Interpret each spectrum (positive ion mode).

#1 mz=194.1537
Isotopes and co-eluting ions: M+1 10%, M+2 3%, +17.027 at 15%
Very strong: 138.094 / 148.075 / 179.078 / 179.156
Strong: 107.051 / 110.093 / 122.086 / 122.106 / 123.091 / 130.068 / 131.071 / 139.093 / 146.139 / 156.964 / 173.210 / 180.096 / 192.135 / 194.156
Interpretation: No confident match or formula. Retention 1220 s. Collision energy 15.

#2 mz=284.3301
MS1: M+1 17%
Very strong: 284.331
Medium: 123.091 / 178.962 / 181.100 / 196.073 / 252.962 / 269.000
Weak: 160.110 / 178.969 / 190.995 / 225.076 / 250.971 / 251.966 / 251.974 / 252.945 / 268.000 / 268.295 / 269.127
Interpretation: Ion formula probably C19H42N+. Retention 1333 s. Collision energy 15.

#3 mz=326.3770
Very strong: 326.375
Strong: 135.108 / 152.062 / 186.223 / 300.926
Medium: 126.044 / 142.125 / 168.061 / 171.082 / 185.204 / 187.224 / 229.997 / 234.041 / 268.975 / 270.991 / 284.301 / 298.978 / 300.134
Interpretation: Ion formula probably C22H48N+. A better scan would help confirm this. Some main peaks are unassigned, so the spectrum may be mixed. The spectrum may be mixed. Retention 1229 s. Collision energy 15.

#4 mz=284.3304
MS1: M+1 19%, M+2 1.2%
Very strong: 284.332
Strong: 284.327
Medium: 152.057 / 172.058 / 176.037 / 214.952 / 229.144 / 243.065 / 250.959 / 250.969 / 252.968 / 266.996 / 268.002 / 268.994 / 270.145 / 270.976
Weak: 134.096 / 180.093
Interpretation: Ion formula probably C19H42N+. Retention 1270 s. Collision energy 15.

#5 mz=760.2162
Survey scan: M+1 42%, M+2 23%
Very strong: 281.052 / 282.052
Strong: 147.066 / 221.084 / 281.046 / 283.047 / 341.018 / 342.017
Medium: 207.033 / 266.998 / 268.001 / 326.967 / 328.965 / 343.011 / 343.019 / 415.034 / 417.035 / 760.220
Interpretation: Likely siloxane background ion. (p = 0.95). Retention 1296 s. Collision energy 15.

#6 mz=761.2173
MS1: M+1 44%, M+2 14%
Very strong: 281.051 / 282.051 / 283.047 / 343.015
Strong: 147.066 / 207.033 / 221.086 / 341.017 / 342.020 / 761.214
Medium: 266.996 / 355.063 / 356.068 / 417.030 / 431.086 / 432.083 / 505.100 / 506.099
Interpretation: Likely siloxane background ion. A better scan would help confirm this. (p = 0.93). Retention 1305 s. Collision energy 15.

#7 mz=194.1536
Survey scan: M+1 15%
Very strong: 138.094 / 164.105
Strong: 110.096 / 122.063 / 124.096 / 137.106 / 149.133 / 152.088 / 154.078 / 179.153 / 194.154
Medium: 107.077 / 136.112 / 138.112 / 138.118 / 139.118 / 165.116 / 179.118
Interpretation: Ion formula probably C12H20NO+. Some main peaks are unassigned, so the spectrum may be mixed. Retention 1381 s. Collision energy 15.

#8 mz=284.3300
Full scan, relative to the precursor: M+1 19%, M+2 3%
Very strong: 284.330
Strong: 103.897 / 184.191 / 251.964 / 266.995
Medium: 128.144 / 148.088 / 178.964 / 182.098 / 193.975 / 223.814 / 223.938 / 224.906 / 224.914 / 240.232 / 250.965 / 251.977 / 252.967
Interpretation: Low-mass fragments fit 128.144 C8H18N+. Retention 1366 s. Collision energy 15.

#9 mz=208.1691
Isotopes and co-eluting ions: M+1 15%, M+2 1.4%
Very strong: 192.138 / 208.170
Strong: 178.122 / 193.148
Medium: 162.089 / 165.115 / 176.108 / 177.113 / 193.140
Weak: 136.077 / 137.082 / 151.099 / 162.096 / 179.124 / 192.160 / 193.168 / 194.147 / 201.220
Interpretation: Ion formula probably C13H22NO+. The call may need more than this one scan. (p = 0.69). Retention 1328 s. Collision energy 15.
Peaks:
  136.077 C8H10NO+ (C5H12 lost)
  178.122 C11H16NO+ (C2H6 lost)
  192.138 C12H18NO+ (CH4 lost)
  208.170 C13H22NO+ precursor
Ranked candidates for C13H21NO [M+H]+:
  N-Desmethyl tapentadol, CCC(c1cccc(O)c1)C(C)CNC 27%
  not listed 73%

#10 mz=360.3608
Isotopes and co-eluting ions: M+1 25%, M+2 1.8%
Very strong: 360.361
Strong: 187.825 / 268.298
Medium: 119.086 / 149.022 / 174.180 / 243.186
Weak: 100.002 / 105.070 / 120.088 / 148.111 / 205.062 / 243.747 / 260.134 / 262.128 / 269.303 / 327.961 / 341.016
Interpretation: Ion formula probably C25H46N+. Retention 1338 s. Collision energy 15.

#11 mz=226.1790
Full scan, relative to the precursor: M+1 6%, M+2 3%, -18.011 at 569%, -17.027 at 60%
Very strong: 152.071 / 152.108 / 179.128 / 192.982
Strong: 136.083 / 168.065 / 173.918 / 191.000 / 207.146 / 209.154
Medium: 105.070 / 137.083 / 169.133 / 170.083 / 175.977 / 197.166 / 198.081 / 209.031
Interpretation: Ion formula probably C13H24NO2+. Some main peaks are unassigned, so the spectrum may be mixed. Retention 1314 s. Collision energy 15.

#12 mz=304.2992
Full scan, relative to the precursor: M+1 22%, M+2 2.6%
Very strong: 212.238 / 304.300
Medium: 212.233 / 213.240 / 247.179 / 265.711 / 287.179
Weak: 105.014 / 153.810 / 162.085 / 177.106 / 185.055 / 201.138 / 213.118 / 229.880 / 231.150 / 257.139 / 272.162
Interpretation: [M]+ of C21H38N; a weak lead is Benzododecinium, CCCCCCCCCCCC[N+](C)(C)Cc1ccccc1 or something close to it. (p = 0.55). Retention 1223 s. Collision energy 15.
Peaks:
  212.238 C14H30N+ (C7H8 lost)
  304.300 C21H38N+ precursor
Ranked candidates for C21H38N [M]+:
  Benzododecinium, CCCCCCCCCCCC[N+](C)(C)Cc1ccccc1 20%
  not listed 80%

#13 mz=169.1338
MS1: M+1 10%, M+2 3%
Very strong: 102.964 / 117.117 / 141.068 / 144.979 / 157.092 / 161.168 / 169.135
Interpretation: Ion formula probably C9H17N2O+. A better scan would help confirm this. Some main peaks are unassigned, so the spectrum may be mixed. Retention 1301 s. Collision energy 15.

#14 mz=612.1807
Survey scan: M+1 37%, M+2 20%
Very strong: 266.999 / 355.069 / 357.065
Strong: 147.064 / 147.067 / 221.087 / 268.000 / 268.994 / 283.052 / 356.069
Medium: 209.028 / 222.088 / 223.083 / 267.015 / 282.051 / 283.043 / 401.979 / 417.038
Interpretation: Likely siloxane background ion. A better scan would help confirm this. (p = 0.93). Retention 1226 s. Collision energy 15.

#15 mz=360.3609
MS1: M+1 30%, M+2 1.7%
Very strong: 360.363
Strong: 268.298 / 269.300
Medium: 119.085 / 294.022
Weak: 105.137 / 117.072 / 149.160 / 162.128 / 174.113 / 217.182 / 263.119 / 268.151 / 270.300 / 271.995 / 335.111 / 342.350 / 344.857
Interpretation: Composition C25H46N+; not identified further. Retention 1256 s. Collision energy 15.

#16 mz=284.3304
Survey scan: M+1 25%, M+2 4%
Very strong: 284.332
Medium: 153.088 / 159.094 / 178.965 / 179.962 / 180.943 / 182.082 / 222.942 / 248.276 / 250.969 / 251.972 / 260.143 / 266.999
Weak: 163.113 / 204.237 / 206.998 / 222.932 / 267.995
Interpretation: Ion formula probably C19H42N+. Retention 1246 s. Collision energy 15.

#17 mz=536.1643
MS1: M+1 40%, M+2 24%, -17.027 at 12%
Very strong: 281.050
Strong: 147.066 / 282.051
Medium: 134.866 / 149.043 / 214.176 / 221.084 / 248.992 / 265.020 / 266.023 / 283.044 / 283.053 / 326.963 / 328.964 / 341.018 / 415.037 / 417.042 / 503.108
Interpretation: Likely siloxane background ion. A better scan would help confirm this. (p = 0.93). Retention 1244 s. Collision energy 15.

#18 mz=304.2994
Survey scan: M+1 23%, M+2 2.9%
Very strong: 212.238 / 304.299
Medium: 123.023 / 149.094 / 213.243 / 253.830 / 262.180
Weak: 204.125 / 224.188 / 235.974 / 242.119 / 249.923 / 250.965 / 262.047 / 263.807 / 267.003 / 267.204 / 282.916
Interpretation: [M]+ of C21H38N; a weak lead is Benzododecinium, CCCCCCCCCCCC[N+](C)(C)Cc1ccccc1 or something close to it. Likely class: Benzene and substituted derivatives. (p = 0.57). Retention 1303 s. Collision energy 15.
Peaks:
  212.238 C14H30N+ (C7H8 lost)
  304.299 C21H38N+ precursor
Ranked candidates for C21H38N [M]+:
  Benzododecinium, CCCCCCCCCCCC[N+](C)(C)Cc1ccccc1 57%
  not listed 43%

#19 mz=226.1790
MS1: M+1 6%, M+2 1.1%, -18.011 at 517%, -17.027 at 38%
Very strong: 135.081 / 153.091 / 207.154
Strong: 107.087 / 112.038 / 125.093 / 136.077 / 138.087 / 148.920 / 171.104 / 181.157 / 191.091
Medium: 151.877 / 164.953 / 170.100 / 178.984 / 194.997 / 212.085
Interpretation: Ion formula probably C13H24NO2+. Some main peaks are unassigned, so the spectrum may be mixed. Retention 1257 s. Collision energy 15.

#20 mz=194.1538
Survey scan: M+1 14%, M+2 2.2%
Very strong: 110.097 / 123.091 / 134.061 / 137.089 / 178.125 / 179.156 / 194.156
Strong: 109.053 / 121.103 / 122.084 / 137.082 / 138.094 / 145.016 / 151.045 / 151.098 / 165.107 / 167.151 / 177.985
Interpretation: Ion formula probably C12H20NO+. A better scan would help confirm this. Some main peaks are unassigned, so the spectrum may be mixed. Retention 1349 s. Collision energy 15.

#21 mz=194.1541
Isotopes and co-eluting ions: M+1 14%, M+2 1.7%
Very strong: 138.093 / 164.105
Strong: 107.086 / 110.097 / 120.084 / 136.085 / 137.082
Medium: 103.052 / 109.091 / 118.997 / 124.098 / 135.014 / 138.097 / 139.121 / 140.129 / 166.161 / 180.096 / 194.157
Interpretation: Ion formula probably C12H20NO+. Some main peaks are unassigned, so the spectrum may be mixed. Retention 1293 s. Collision energy 15.

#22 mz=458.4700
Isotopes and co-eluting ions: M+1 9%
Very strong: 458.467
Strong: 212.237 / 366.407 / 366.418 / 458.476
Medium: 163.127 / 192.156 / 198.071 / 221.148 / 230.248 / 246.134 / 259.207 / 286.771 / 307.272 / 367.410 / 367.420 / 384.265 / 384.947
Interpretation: Ion C32H60N+, likely [M]+ of C32H60N; structure open. Retention 1254 s. Collision energy 15.

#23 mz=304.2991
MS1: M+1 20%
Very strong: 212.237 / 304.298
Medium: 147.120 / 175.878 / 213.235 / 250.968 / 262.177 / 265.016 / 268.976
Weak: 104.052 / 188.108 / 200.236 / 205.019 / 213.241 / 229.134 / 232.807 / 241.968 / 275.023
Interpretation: [M]+ of C21H38N; a weak lead is Benzododecinium, CCCCCCCCCCCC[N+](C)(C)Cc1ccccc1 or something close to it. (p = 0.57). Retention 1352 s. Collision energy 15.
Peaks:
  200.236 C13H30N+
  212.237 C14H30N+ (C7H8 lost)
  304.298 C21H38N+ precursor
Ranked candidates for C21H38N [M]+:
  Benzododecinium, CCCCCCCCCCCC[N+](C)(C)Cc1ccccc1 57%
  not listed 43%

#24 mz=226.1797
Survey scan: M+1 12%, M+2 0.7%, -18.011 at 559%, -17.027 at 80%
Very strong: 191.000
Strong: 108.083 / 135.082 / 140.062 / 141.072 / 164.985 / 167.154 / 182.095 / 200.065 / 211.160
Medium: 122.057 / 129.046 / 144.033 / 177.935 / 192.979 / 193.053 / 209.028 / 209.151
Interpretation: Ion formula probably C13H24NO2+. A better scan would help confirm this. Some main peaks are unassigned, so the spectrum may be mixed. Retention 1286 s. Collision energy 15.

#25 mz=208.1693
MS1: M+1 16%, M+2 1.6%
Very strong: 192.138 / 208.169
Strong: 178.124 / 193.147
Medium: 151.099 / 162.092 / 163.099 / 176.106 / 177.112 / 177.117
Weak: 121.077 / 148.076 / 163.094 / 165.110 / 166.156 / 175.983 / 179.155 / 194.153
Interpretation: Ion formula probably C13H22NO+. (p = 0.57). Retention 1280 s. Collision energy 15.
Peaks:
  178.124 C11H16NO+ (C2H6 lost)
  192.138 C12H18NO+ (CH4 lost)
  193.147 C12H19NO+•
  208.169 C13H22NO+ precursor
Ranked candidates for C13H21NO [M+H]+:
  CC(C)(C)c1ccc(O)c(C(C)(C)C)n1 (in silico) 13%
  not listed 87%

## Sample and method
Acquired on: Waters SYNAPT G2-S
